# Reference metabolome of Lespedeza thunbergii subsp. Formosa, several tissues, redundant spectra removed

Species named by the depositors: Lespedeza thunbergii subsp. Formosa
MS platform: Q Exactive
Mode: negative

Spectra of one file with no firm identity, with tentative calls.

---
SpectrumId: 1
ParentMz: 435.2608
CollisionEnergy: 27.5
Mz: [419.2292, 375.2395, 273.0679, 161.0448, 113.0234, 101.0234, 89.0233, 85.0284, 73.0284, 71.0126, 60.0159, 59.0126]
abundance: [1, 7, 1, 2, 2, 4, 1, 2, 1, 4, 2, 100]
Candidate ion formulas, none certain: C22H35N4O5-, score 0.19.

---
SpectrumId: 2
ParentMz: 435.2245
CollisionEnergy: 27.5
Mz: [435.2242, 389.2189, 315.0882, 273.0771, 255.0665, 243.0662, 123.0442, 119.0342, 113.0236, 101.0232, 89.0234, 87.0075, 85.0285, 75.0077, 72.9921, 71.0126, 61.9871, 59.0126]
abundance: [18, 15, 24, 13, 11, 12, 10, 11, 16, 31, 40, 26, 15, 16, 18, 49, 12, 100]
Ion formula probably C20H35O10-.

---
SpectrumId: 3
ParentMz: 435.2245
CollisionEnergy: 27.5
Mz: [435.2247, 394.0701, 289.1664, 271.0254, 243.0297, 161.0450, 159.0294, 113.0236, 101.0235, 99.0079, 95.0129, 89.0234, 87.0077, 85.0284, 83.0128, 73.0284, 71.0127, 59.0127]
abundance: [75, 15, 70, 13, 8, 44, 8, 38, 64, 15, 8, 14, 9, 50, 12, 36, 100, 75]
Neutral losses: C6H10O4 to 289.1664. Candidate ion formulas, none certain: C21H31N4O6-, score 0.21.

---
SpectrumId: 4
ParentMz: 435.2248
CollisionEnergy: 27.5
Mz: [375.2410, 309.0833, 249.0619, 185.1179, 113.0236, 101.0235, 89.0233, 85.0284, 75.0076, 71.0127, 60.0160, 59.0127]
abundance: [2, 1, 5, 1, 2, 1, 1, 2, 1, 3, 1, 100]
Candidate ion formulas, none certain: C21H31N4O6-, score 0.22.

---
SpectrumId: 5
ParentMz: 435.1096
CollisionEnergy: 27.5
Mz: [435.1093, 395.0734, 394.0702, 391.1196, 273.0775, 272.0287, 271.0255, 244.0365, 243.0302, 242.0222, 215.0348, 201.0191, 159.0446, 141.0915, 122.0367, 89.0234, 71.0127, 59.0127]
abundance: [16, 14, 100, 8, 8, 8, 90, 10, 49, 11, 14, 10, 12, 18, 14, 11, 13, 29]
Ion formula probably C24H19O8-.
Peak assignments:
122.0367 C7H6O2-•
159.0446 C10H7O2-
215.0348 C12H7O4-
243.0302 C13H7O5-
273.0775 C15H13O5-
391.1196 C23H19O6- loss of CO2
394.0702 C21H14O8-•
435.1093 precursor

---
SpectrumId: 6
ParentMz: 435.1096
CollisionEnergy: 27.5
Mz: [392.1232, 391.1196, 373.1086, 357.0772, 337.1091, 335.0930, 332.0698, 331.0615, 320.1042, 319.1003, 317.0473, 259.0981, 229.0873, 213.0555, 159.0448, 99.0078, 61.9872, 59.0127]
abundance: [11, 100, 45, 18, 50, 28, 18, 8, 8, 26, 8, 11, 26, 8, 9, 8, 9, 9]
Neutral losses: CO2 to 391.1196.

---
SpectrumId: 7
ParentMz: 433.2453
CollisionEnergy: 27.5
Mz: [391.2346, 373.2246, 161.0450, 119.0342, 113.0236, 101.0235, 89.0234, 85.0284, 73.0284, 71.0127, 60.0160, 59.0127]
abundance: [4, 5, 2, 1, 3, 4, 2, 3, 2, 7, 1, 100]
Candidate ion formulas, none certain: C22H33N4O5-, score 0.24.

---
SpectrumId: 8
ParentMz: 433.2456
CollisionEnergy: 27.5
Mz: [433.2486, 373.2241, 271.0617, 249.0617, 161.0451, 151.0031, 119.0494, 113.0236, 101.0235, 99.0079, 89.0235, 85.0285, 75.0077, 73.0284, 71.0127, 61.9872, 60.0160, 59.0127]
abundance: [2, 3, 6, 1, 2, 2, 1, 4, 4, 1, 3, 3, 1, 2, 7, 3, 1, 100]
Candidate ion formulas, none certain: C22H33N4O5-, score 0.24.
